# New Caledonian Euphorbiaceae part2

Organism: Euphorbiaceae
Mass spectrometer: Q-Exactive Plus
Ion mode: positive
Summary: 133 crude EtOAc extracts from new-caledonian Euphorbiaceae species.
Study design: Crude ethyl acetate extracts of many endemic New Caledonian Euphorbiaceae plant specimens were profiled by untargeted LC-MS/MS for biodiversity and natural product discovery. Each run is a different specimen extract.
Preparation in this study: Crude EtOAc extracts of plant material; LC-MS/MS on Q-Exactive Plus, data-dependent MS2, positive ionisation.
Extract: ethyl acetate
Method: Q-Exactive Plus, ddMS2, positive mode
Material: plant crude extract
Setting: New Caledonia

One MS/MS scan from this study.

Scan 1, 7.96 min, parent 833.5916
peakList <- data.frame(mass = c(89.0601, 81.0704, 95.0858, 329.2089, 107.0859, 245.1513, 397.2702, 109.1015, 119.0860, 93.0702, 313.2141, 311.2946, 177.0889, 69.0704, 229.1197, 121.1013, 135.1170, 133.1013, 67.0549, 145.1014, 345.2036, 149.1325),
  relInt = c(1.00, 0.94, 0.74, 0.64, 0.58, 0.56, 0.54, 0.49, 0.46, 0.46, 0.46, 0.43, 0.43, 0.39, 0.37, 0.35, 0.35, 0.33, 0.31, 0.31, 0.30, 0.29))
Fragments with one fitting formula: 149.1325 C11H17+, 145.1014 C11H13+, 135.1170 C10H15+, 133.1013 C10H13+, 119.0860 C9H11+, 109.1015 C8H13+, 107.0859 C8H11+, 95.0858 C7H11+, 93.0702 C7H9+, 89.0601 C4H9O2+, 81.0704 C6H9+, 69.0704 C5H9+, 67.0549 C5H7+. Possible markers: 89.0601 (polyethylene glycol unit).
